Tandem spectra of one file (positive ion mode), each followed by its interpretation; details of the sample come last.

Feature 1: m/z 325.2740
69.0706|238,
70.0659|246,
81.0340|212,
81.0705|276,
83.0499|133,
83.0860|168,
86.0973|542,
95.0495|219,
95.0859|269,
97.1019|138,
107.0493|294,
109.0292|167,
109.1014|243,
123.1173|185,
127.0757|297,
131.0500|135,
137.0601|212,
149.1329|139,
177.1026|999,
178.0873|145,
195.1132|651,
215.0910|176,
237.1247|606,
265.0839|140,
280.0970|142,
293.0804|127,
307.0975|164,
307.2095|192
Small ions: 149.1329 C11H17+, 127.0757 C7H11O2+, 123.1173 C9H15+, 109.1014 C8H13+, 109.0292 C6H5O2+, 107.0493 C7H7O+, 97.1019 C7H13+, 95.0859 C7H11+, 95.0495 C6H7O+, 86.0973 C5H12N+, 83.0860 C6H11+, 83.0499 C5H7O+, 81.0705 C6H9+, 81.0340 C5H5O+, 70.0659 C4H8N+, 69.0706 C5H9+. Commonly read as 86.0973 (leucine or isoleucine immonium), 70.0659 (proline immonium), though other structures fit. No formula scored well. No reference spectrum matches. Retention time: 9.7 min.

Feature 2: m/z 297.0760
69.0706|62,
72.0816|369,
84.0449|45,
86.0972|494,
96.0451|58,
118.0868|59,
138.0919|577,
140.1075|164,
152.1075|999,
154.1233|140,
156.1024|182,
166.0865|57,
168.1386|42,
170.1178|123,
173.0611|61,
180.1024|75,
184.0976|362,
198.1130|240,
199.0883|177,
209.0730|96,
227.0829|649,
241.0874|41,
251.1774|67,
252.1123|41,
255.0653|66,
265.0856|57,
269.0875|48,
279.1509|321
Small ions: 156.1024 C8H14NO2+, 152.1075 C9H14NO+, 140.1075 C8H14NO+, 138.0919 C8H12NO+, 118.0868 C5H12NO2+, 96.0451 C5H6NO+, 86.0972 C5H12N+, 72.0816 C4H10N+, 69.0706 C5H9+. Commonly read as 86.0972 (leucine or isoleucine immonium), though other structures fit. No formula scored well. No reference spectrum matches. Retention time: 9.7 min.

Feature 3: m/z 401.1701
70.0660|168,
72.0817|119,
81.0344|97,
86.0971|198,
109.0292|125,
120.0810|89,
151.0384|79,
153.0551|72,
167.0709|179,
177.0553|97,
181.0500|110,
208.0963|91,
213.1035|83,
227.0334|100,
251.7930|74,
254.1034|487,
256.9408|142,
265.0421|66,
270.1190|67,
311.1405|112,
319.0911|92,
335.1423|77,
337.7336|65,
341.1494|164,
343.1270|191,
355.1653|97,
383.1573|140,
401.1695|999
Small ions: 153.0551 C8H9O3+, 120.0810 C8H10N+, 109.0292 C6H5O2+, 86.0971 C5H12N+, 81.0344 C5H5O+, 70.0660 C4H8N+. Commonly read as 120.0810 (phenylalanine immonium), 86.0971 (leucine or isoleucine immonium), 70.0660 (proline immonium), though other structures fit. No formula scored well. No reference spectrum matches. Retention time: 9.7 min.

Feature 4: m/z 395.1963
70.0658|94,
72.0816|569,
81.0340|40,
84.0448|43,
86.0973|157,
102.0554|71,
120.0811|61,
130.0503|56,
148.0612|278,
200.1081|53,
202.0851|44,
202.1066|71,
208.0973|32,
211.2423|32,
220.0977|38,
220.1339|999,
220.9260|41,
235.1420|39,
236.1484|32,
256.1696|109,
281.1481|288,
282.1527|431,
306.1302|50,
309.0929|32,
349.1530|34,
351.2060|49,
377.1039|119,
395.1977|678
Best ion formula, uncertain: C23H27N2O4+. Retention time: 9.8 min.
Assigned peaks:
  395.1977 = precursor
  306.1302 = C23H16N+ loss of H11NO4
  220.1339 = C13H18NO2+ loss of C10H9NO2
  200.1081 = C13H14NO+ loss of C10H13NO3
  148.0612 = C5H10NO4+
  130.0503 = C5H8NO3+
  120.0811 = C8H10N+
  102.0554 = C4H8NO2+
  86.0973 = C5H12N+
  84.0448 = C4H6NO+
  72.0816 = C4H10N+
  70.0658 = C4H8N+

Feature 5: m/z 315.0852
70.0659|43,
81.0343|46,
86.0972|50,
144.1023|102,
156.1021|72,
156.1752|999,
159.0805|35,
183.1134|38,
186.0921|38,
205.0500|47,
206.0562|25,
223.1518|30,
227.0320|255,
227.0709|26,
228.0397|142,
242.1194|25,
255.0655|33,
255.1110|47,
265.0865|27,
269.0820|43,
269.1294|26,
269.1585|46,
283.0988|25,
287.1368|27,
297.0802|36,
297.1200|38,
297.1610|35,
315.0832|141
Small ions: 144.1023 C7H14NO2+, 86.0972 C5H12N+. No formula scored well. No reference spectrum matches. Retention time: 9.8 min.

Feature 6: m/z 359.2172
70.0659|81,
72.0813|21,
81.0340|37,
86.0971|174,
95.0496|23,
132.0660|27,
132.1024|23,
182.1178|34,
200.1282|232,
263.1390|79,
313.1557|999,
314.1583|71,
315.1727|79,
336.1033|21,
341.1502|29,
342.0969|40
Small ions: 86.0971 C5H12N+, 70.0659 C4H8N+. Commonly read as 86.0971 (leucine or isoleucine immonium), though other structures fit. No formula scored well. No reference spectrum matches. Retention time: 9.8 min.

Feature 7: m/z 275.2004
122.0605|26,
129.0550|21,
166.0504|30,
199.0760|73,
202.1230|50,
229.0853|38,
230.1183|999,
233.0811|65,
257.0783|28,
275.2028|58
Best ion formula, uncertain: C18H27O2+. A better scan would help confirm this. Much of the strong signal is not assigned to this ion. Retention time: 9.8 min.

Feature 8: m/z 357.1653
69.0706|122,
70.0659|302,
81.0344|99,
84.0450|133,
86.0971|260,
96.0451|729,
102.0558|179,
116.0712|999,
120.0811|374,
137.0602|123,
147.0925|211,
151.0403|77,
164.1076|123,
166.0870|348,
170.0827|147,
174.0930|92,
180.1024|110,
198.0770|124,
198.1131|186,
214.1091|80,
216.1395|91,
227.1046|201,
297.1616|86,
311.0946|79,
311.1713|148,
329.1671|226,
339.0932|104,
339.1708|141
Small ions: 164.1076 C10H14NO+, 147.0925 C9H11N2+, 120.0811 C8H10N+, 116.0712 C5H10NO2+, 102.0558 C4H8NO2+, 96.0451 C5H6NO+, 86.0971 C5H12N+, 84.0450 C4H6NO+, 81.0344 C5H5O+, 70.0659 C4H8N+, 69.0706 C5H9+. Commonly read as 120.0811 (phenylalanine immonium), 86.0971 (leucine or isoleucine immonium), 70.0659 (proline immonium), though other structures fit. Candidate ion formulas, none certain: C16H25N2O7+, score 0.42. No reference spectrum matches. Retention time: 9.8 min.

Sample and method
Source given for the study: cereal vinegar sediment (food)
Mass spectrometer: Q Exactive HF-X
Material: cereal vinegar sediment
Method: positive mode, HSS T3, Q Exactive HF-X
Extract: 80% methanol
Study: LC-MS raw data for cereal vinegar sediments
Keywords: cereal vinegar sediment, LC-MS
Accession: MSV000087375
